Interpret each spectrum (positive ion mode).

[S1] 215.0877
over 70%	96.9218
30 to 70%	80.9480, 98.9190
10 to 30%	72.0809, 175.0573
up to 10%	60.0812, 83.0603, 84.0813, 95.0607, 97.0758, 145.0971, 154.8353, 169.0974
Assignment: Fragments with one fitting formula: 145.0971 C6H13N2O2+. RT 0.3 min.

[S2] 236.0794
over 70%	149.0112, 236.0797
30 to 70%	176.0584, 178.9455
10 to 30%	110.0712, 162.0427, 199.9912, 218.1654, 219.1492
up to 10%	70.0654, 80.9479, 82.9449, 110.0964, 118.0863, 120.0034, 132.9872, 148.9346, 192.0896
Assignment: [M+K]+ of C9H15N3O2; best candidate, uncertain: Hercynine, C[N+](C)(C)C(Cc1cnc[nH]1)C(=O)[O-]. This ion alone may not settle the call. RT 0.3 min.
Peak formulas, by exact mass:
  236.0797 C9H15KN3O2+ precursor
  192.0896 C8H15KN3+
  176.0584 C7H11KN3+
  162.0427 C6H9KN3+
  149.0112 C5H6KN2O+
  118.0863 C5H12NO2+
  110.0964 C7H12N+
  110.0712 C5H8N3+
  70.0654 C4H8N+

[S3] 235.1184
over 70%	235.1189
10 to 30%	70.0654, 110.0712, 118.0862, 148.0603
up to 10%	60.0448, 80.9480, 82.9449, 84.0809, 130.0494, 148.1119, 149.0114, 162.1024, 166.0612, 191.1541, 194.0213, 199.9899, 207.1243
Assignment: [M+H]+ of C11H14N4O2; best candidate, uncertain: Cyclo(his-pro), O=C1C(Cc2cnc[nH]2)N=C(O)C2CCCN12. Class: Carboxylic acids and derivatives. RT 0.4 min.
Peak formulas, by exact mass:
  235.1189 C11H15N4O2+ precursor
  207.1243 C10H15N4O+
  166.0612 C7H8N3O2+
  162.1024 C9H12N3+
  148.1119 C10H14N+
  118.0862 C5H12NO2+
  110.0712 C5H8N3+
  84.0809 C5H10N+
  70.0654 C4H8N+
  60.0448 C2H6NO+
Ranked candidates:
  Cyclo(his-pro), O=C1C(Cc2cnc[nH]2)N=C(O)C2CCCN12 as [M+H]+, p=0.58
  Histidylproline, NC(Cc1c[nH]cn1)C(=O)N1CCCC1C(=O)O as [M+H-H2O]+, p=0.09
  something else, p=0.33

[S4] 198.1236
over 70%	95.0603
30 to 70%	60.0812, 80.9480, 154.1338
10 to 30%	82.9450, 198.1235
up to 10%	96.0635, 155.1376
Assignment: Likely formula C9H15N3O2 ([M+H]+, ion C9H16N3O2+). RT 0.4 min.
Peak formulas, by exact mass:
  198.1235 C9H16N3O2+ precursor
  154.1338 C8H16N3+
  95.0603 C5H7N2+
  60.0812 C3H10N+
Ranked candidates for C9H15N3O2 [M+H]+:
  Hercynine, C[N+](C)(C)C(Cc1cnc[nH]1)C(=O)[O-], p=0.60
  something else, p=0.40

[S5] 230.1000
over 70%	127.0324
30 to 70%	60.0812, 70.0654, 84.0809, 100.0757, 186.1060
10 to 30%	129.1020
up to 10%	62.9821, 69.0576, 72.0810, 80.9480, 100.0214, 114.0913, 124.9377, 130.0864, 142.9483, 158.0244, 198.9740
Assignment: Composition C8H17NNaO5+; not identified further. This ion alone may not settle the call. RT 0.4 min.

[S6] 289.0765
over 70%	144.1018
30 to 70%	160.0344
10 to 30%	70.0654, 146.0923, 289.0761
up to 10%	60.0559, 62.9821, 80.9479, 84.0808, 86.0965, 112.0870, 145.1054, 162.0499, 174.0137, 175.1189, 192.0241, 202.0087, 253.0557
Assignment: Mass differences fit C5H7NO3 to 160.0344. Fragments with one fitting formula: 146.0923 C5H12N3O2+, 70.0654 C4H8N+. RT 0.4 min.

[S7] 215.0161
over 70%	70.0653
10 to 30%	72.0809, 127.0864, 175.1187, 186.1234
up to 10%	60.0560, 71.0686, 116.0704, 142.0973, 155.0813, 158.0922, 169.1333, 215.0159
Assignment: Unknown. RT 0.4 min.

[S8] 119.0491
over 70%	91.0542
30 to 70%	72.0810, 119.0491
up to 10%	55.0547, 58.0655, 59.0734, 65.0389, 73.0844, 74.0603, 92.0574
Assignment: Composition C8H7O+; not identified further. This scan alone may not settle the call. RT 0.5 min.
Peak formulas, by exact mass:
  119.0491 C8H7O+ precursor
  91.0542 C7H7+
  65.0389 C5H5+
Ranked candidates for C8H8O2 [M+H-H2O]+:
  Phenylacetic acid, O=C(O)Cc1ccccc1, p=0.30
  something else, p=0.70

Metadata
Source: Escherichia coli
Mass spectrometer: Q Exactive
Preparation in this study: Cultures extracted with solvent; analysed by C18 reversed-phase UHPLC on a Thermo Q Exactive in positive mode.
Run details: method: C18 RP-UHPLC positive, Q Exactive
Data set: cheese cultures - Jan 2018
Tags: cheese, bacteria, fungi, untargeted
Repository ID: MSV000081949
